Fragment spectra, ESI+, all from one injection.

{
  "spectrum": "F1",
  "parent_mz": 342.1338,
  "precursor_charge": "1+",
  "ions": [[118.086, 5, "C5H12NO2+"], [132.102, 3], [169.097, 2], [183.149, 11], [197.129, 5], [211.108, 12], [211.144, 6], [245.186, 3], [280.133, 3], [296.128, 2], [306.113, 8, "C19H16NO3+ (2 H2O lost)"], [324.123, 100, "C19H18NO4+ (H2O lost)"], [325.127, 13], [342.134, 6, "C19H20NO5+ precursor"]]
}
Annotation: Best ion formula, uncertain: C19H20NO5+. Retention 202 s.

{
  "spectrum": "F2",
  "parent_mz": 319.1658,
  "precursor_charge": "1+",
  "ions": [[103.039, 3, "C4H7O3+"], [107.049, 2, "C7H7O+"], [120.081, 1], [146.081, 3, "C6H12NO3+"], [182.118, 26, "C10H16NO2+"], [228.123, 1, "C11H18NO4+ (C6H5N lost)"], [231.123, 5], [255.149, 4, "C16H19N2O+ (CH2O2 + H2O lost)"], [273.160, 17, "C16H21N2O2+ (CH2O2 lost)"], [274.164, 2], [284.149, 3], [301.155, 2, "C17H21N2O3+ (H2O lost)"], [302.160, 16], [319.166, 100, "C17H23N2O4+ precursor"]]
}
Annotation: Likely formula C17H22N2O4 ([M+H]+, ion C17H23N2O4+). Retention 177 s.
Ranked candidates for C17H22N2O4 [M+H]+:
COC(=O)C1C(OC(=O)Nc2ccccc2)CC2CCC1N2C 7%
O=C(O)c1cccc(NC2CCC3CNC(C(=O)O)CC3C2)c1 5%
other 88%

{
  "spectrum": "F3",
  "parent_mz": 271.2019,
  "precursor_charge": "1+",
  "ions": [[112.112, 14, "C7H14N+"], [116.071, 5, "C5H10NO2+"], [140.071, 5, "C7H10NO2+"], [158.118, 100, "C8H16NO2+"], [159.121, 6], [172.112, 45, "C12H14N+ (C2H13NO3 lost)"], [180.102, 6], [208.097, 8], [209.101, 5], [225.095, 5], [226.108, 24], [253.155, 5], [254.081, 20], [271.202, 14, "C14H27N2O3+ precursor"]]
}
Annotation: Best ion formula, uncertain: C14H27N2O3+. Retention 184 s.

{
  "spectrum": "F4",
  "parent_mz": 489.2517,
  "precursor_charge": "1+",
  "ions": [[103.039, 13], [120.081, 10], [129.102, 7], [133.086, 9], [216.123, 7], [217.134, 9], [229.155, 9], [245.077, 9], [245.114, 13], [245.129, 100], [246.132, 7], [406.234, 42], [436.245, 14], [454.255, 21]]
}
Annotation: Possibly a dimer of the ion at 245.129. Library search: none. Formula: undetermined. Fragments with one fitting formula: 133.086 C6H13O3+, 129.102 C6H13N2O+, 103.039 C4H7O3+. Retention 161 s.

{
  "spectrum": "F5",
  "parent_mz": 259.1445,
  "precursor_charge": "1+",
  "ions": [[111.092, 5, "C6H11N2+"], [144.102, 2, "C7H14NO2+"], [145.105, 2], [158.118, 1], [159.121, 1], [172.953, 3], [190.988, 1], [195.968, 2], [214.086, 13, "C13H12NO2+ (C2H7N lost)"], [231.077, 5], [231.113, 1, "C13H15N2O2+ (C2H4 lost)"], [241.134, 2, "C15H17N2O+ (H2O lost)"], [242.081, 1], [259.144, 100, "C15H19N2O2+ precursor"]]
}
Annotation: Best ion formula, uncertain: C15H19N2O2+. Retention 160 s.

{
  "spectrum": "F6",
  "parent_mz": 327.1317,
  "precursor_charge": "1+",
  "ions": [[144.102, 21, "C7H14NO2+"], [162.053, 7, "C7H9NNaO2+"], [167.082, 2], [169.134, 3, "C9H17N2O+"], [180.063, 65, "C7H11NNaO3+"], [181.067, 3], [188.068, 3, "C9H11NNaO2+"], [198.112, 4, "C10H16NO3+"], [226.035, 2], [263.103, 6, "C13H15N2O4+ (C3H5Na lost)"], [281.150, 2], [309.145, 4], [310.129, 2], [327.132, 100, "C16H20N2NaO4+ precursor"]]
}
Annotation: Likely formula C16H20N2O4 ([M+Na]+, ion C16H20N2NaO4+). Retention 193 s.

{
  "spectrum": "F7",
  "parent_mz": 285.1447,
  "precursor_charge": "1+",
  "ions": [[126.055, 45, "C6H8NO2+"], [130.065, 16, "C9H8N+"], [132.102, 15, "C6H14NO2+"], [155.082, 7, "C7H11N2O2+"], [170.060, 8, "C11H8NO+"], [193.134, 11, "C11H17N2O+ (C2H4O4 lost)"], [197.129, 22, "C10H17N2O2+ (C3H4O3 lost)"], [221.129, 24, "C12H17N2O2+ (CH2O2 + H2O lost)"], [239.139, 44, "C12H19N2O3+ (CH2O2 lost)"], [240.102, 12], [243.134, 13, "C11H19N2O4+ (C2H2O lost)"], [267.134, 13, "C13H19N2O4+ (H2O lost)"], [268.097, 100], [285.145, 17, "C13H21N2O5+ precursor"]]
}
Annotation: Likely formula C13H20N2O5 ([M+H]+, ion C13H21N2O5+). Retention 102 s.

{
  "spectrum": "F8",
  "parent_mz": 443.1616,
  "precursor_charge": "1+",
  "ions": [[120.081, 4], [128.107, 11, "C7H14NO+"], [129.110, 5], [159.059, 5, "C6H11N2OS+"], [183.042, 4], [210.113, 3], [243.116, 5, "C11H19N2O2S+"], [261.127, 24, "C11H21N2O3S+"], [285.122, 3], [322.185, 4], [345.185, 100, "C16H29N2O4S+ (H3PO4 lost)"], [346.188, 12], [359.104, 6, "C11H24N2O7PS+ (C5H8O lost)"], [398.206, 3]]
}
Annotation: Likely formula C16H31N2O8PS ([M+H]+, ion C16H32N2O8PS+). Likely class: Carboxylic acids and derivatives. Retention 202 s.
Ranked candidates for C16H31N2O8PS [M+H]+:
CCCCC(=O)SCCNC(=O)CCNC(=O)C(O)C(C)(C)COP(=O)(O)O (in silico) 13%
CC(C)CC(=O)SCCNC(=O)CCNC(=O)C(O)C(C)(C)COP(=O)(O)O (in silico) 6%
other 81%

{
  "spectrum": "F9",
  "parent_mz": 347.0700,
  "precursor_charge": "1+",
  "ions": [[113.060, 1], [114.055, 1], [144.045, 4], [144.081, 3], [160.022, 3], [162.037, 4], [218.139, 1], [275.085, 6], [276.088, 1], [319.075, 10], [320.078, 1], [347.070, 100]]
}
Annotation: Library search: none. Ranked ion formulas (unconfirmed): C16H15N2O5S+ 0.89. Top candidate: [M+H]+ of C16H14N2O5S. If C16H15N2O5S+: fragments: 319.075 C15H15N2O4S+, 275.085 C14H15N2O2S+, 162.037 C9H8NS+, 160.022 C9H6NS+, 144.081 C10H10N+, 144.045 C9H6NO+, 114.055 C5H8NO2+, 113.060 C6H9O2+. Neutral losses: CO to 319.075. Retention 268 s.

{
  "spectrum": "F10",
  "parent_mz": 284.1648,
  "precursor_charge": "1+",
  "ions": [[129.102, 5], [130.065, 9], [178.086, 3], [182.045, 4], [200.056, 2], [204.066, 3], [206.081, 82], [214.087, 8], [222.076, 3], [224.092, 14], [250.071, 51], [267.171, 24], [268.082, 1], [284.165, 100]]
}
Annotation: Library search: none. Formula: undetermined. Fragments with one fitting formula: 130.065 C9H8N+. Retention 187 s.

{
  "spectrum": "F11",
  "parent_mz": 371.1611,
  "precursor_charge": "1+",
  "ions": [[120.081, 5], [121.065, 6, "C8H9O+"], [136.076, 7, "C8H10NO+"], [141.066, 5, "C6H9N2O2+"], [150.092, 6, "C9H12NO+"], [160.076, 11, "C10H10NO+"], [178.086, 100, "C10H12NO2+"], [179.090, 6], [208.097, 16, "C11H14NO3+"], [212.119, 4], [213.123, 9, "C10H17N2O3+"], [215.139, 5], [326.208, 4], [371.163, 10, "C20H23N2O5+ precursor"]]
}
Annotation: Likely formula C20H22N2O5 ([M+H]+, ion C20H23N2O5+). Retention 180 s.
Ranked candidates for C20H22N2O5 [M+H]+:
CC(=O)NC(Cc1ccccc1)C(=O)NC(Cc1ccc(O)cc1)C(=O)O 9%
CC(=O)NC(Cc1ccc(O)cc1)C(=O)NC(Cc1ccccc1)C(=O)O (in silico) 3%
other 88%

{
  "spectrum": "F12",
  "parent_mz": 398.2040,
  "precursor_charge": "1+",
  "ions": [[152.144, 7, "C10H18N+"], [154.159, 6, "C10H20N+"], [200.128, 9, "C10H18NO3+"], [218.139, 100, "C10H20NO4+"], [219.143, 7], [236.149, 37, "C10H22NO5+"], [260.149, 24, "C12H22NO5+"], [292.118, 7, "C15H18NO5+"], [310.129, 8], [344.171, 8], [362.181, 39, "C17H24N5O4+ (2 H2O lost)"], [380.192, 53, "C17H26N5O5+ (H2O lost)"], [381.196, 6], [398.203, 41, "C17H28N5O6+ precursor"]]
}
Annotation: Best ion formula, uncertain: C17H28N5O6+. Retention 58 s.

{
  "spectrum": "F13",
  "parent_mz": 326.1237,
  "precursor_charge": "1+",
  "ions": [[116.071, 6, "C5H10NO2+"], [118.065, 15, "C8H8N+"], [120.081, 9], [127.039, 20, "C6H7O3+"], [145.050, 8, "C6H9O4+"], [164.071, 100, "C9H10NO2+"], [165.074, 6], [183.150, 4], [197.129, 4], [211.144, 2], [221.012, 2], [239.023, 2], [280.119, 2], [326.122, 2, "C15H20NO7+ precursor"]]
}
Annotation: Likely formula C15H19NO7 ([M+H]+, ion C15H20NO7+). Retention 132 s.

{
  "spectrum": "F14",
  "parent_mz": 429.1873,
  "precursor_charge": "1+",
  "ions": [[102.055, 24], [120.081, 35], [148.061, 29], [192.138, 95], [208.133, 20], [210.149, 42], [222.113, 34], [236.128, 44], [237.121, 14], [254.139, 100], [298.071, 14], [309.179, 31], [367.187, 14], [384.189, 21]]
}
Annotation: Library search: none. Ranked ion formulas (unconfirmed): C19H29N2O9+ 0.88. Top candidate: [M+H]+ of C19H28N2O9. If C19H29N2O9+: assigned ions: 367.187 C18H27N2O6+, 298.071 C16H12NO5+, 254.139 C13H20NO4+, 236.128 C13H18NO3+, 222.113 C12H16NO3+, 210.149 C12H20NO2+, 208.133 C12H18NO2+, 192.138 C12H18NO+, 148.061 C5H10NO4+, 102.055 C4H8NO2+. Retention 193 s.

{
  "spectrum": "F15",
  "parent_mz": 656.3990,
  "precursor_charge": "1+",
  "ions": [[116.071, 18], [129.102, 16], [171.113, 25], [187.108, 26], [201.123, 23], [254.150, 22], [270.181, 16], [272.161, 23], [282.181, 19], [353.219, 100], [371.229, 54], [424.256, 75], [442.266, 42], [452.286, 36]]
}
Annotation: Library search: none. Formula: undetermined. Fragments with one fitting formula: 171.113 C8H15N2O2+, 129.102 C6H13N2O+, 116.071 C5H10NO2+. Retention 149 s.

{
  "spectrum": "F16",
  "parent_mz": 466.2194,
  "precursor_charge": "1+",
  "ions": [[120.081, 12], [128.107, 12, "C7H14NO+"], [129.102, 12, "C6H13N2O+"], [136.076, 53, "C8H10NO+"], [148.061, 9, "C5H10NO4+"], [178.086, 100, "C10H12NO2+"], [213.123, 12, "C10H17N2O3+"], [245.165, 15, "C15H21N2O+"], [261.145, 16, "C11H21N2O5+"], [273.160, 18, "C16H21N2O2+"], [291.171, 83, "C16H23N2O3+"], [292.174, 10], [312.156, 8, "C14H22N3O5+"], [336.156, 12, "C16H22N3O5+"]]
}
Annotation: Likely formula C22H31N3O8 ([M+H]+, ion C22H32N3O8+). Retention 156 s.

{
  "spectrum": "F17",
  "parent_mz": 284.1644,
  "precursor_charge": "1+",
  "ions": [[123.080, 1, "C8H11O+"], [133.086, 1], [214.086, 17, "C13H12NO2+ (C5H10 lost)"], [215.090, 1], [238.108, 1], [239.149, 1], [284.165, 100, "C18H22NO2+ precursor"]]
}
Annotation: Likely formula C18H21NO2 ([M+H]+, ion C18H22NO2+). Retention 232 s.
Ranked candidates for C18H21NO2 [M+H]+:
(2-methyl-4-pyridinyl)-(4-pentoxyphenyl)methanone, CCCCCOc1ccc(C(=O)c2ccnc(C)c2)cc1 39%
other 61%

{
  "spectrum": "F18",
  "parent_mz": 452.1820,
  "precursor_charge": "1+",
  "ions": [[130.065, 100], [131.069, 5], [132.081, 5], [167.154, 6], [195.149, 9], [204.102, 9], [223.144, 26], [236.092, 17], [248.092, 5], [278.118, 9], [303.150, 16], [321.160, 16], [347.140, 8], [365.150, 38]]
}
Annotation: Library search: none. Ranked ion formulas (unconfirmed): C24H26N3O6+ 0.79. Top candidate: [M+H]+ of C24H25N3O6. If C24H26N3O6+: fragments: 365.150 C21H21N2O4+, 347.140 C21H19N2O3+, 321.160 C20H21N2O2+, 303.150 C20H19N2O+, 278.118 C18H16NO2+, 248.092 C13H14NO4+, 236.092 C12H14NO4+, 223.144 C12H19N2O2+, 204.102 C12H14NO2+, 195.149 C11H19N2O+, 167.154 C10H19N2+, 132.081 C9H10N+, 130.065 C9H8N+. Retention 197 s.

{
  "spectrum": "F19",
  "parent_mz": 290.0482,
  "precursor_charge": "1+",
  "ions": [[160.040, 1], [169.086, 2], [210.055, 1], [216.012, 2], [226.180, 1], [227.016, 1], [244.043, 72, "C13H10NO2S+ (CH2O2 lost)"], [245.046, 6], [290.048, 100, "C14H12NO4S+ precursor"]]
}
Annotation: Likely formula C14H11NO4S ([M+H]+, ion C14H12NO4S+). Retention 288 s.

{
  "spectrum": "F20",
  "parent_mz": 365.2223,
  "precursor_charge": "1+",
  "ions": [[107.049, 10, "C7H7O+"], [118.065, 7, "C8H8N+"], [130.065, 45, "C9H8N+"], [132.081, 8, "C9H10N+"], [146.060, 9, "C9H8NO+"], [161.060, 26, "C10H9O2+"], [178.087, 83, "C10H12NO2+"], [234.149, 100, "C14H20NO2+"], [235.153, 10], [236.165, 92, "C14H22NO2+"], [237.168, 8], [242.082, 11], [278.118, 17, "C18H16NO2+ (C5H13N lost)"], [365.223, 26, "C23H29N2O2+ precursor"]]
}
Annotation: Best ion formula, uncertain: C23H29N2O2+. Retention 258 s.

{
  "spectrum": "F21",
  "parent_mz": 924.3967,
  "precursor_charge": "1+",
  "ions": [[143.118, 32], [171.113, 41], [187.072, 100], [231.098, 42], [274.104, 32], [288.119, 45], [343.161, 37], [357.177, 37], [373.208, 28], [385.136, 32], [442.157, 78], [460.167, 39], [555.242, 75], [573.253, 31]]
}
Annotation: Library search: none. Formula: undetermined. Fragments with one fitting formula: 171.113 C8H15N2O2+, 143.118 C7H15N2O+. Retention 180 s.

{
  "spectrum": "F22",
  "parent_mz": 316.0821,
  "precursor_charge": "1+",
  "ions": [[116.071, 9], [132.102, 6], [173.129, 8], [185.056, 8], [199.087, 7], [203.114, 52], [213.091, 11, "C14H13O2+"], [270.076, 8, "C15H12NO4+ (CH2O2 lost)"], [270.113, 42], [271.177, 8], [280.061, 20, "C16H10NO4+ (2 H2O lost)"], [298.071, 100, "C16H12NO5+ (H2O lost)"], [299.074, 13], [316.082, 15, "C16H14NO6+ precursor"]]
}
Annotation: Likely formula C16H13NO6 ([M+H]+, ion C16H14NO6+). Retention 87 s.

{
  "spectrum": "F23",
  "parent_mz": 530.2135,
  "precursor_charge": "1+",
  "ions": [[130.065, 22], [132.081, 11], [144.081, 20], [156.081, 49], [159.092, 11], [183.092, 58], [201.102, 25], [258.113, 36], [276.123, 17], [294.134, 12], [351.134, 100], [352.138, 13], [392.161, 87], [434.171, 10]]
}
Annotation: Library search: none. Ranked ion formulas (unconfirmed): C26H32N3O9+ 0.28. Fragments with one fitting formula: 159.092 C10H11N2+, 156.081 C11H10N+, 144.081 C10H10N+, 132.081 C9H10N+, 130.065 C9H8N+. Possible markers: 130.065 (indole methylene). Retention 183 s.

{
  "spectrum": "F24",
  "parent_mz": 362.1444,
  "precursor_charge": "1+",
  "ions": [[140.034, 38, "C6H6NO3+"], [141.018, 19, "C6H5O4+"], [148.060, 5, "C5H10NO4+"], [154.086, 12, "C8H12NO2+"], [155.070, 28, "C8H11O3+"], [161.068, 6], [165.055, 6, "C9H9O3+"], [182.081, 24, "C9H12NO3+"], [183.065, 7, "C9H11O4+"], [200.092, 100, "C9H14NO4+"], [201.076, 5, "C9H13O5+"], [201.095, 6], [299.092, 8], [315.155, 12]]
}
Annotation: Likely formula C15H23NO9 ([M+H]+, ion C15H24NO9+). Retention 90 s.

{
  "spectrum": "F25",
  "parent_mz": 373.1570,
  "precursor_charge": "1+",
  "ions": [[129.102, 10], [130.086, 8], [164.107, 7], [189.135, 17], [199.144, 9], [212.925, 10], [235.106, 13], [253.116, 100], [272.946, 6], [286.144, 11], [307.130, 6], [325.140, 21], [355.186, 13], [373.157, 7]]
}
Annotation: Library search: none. Formula: undetermined. Fragments with one fitting formula: 164.107 C10H14NO+, 130.086 C6H12NO2+, 129.102 C6H13N2O+. Retention 43 s.

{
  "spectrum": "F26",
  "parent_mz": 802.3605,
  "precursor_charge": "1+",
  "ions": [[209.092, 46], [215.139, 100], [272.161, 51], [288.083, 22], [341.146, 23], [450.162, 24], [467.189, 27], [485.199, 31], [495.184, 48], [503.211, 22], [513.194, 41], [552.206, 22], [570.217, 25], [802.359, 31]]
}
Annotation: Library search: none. Formula: undetermined. Retention 119 s.

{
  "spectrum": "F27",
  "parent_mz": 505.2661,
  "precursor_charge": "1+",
  "ions": [[110.071, 8, "C5H8N3+"], [116.071, 8, "C5H10NO2+"], [120.081, 10], [129.102, 15, "C6H13N2O+"], [132.102, 11, "C6H14NO2+"], [136.076, 9, "C8H10NO+"], [197.129, 15, "C10H17N2O2+"], [213.124, 9, "C10H17N2O3+"], [243.134, 21, "C11H19N2O4+"], [259.081, 9, "C11H15O7+"], [263.139, 100, "C14H19N2O3+"], [310.177, 13, "C15H24N3O4+"], [386.193, 9, "C17H28N3O7+"], [470.214, 9]]
}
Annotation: Best ion formula, uncertain: C25H37N4O7+. Retention 132 s.

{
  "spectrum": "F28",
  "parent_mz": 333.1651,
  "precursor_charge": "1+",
  "ions": [[129.102, 46, "C6H13N2O+"], [130.050, 33, "C5H8NO3+"], [132.102, 77, "C6H14NO2+"], [157.061, 56, "C6H9N2O3+"], [175.071, 70, "C6H11N2O4+"], [197.128, 32, "C10H17N2O2+"], [201.123, 29, "C9H17N2O3+"], [203.066, 73, "C7H11N2O5+"], [235.111, 54], [243.134, 87, "C11H19N2O4+ (C3H6O3 lost)"], [261.123, 53, "C14H17N2O3+ (H8O4 lost)"], [267.134, 100, "C13H19N2O4+ (CH6O3 lost)"], [268.892, 75], [315.155, 35, "C14H23N2O6+ (H2O lost)"]]
}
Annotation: Best ion formula, uncertain: C14H25N2O7+. A better scan would help confirm this. Retention 41 s.

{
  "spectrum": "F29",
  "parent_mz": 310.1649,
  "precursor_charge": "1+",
  "ions": [[120.081, 5], [128.071, 5, "C6H10NO2+"], [130.086, 4, "C6H12NO2+"], [136.076, 4, "C8H10NO+"], [166.087, 4, "C9H12NO2+"], [176.071, 8, "C10H10NO2+"], [222.040, 10], [222.076, 69, "C11H12NO4+ (C5H12O lost)"], [223.080, 4], [225.123, 4], [264.123, 6, "C14H18NO4+ (C2H6O lost)"], [266.175, 6, "C15H24NO3+ (CO2 lost)"], [292.117, 8], [310.165, 100, "C16H24NO5+ precursor"]]
}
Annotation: Best ion formula, uncertain: C16H24NO5+. Retention 57 s.

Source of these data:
Source: Lysinibacillus sp. YR326
Acquired on: Q Exactive
Preparation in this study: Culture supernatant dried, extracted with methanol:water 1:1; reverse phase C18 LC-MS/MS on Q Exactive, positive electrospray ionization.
Strain: Lysinibacillus sp. YR326
Material: culture supernatant
Medium: R2A
Method: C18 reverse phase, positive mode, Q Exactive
Extract: methanol-water (1:1)
Data set: Populus trees 153 microbial isolates
Keywords: Populus tree, Plant-microbiome
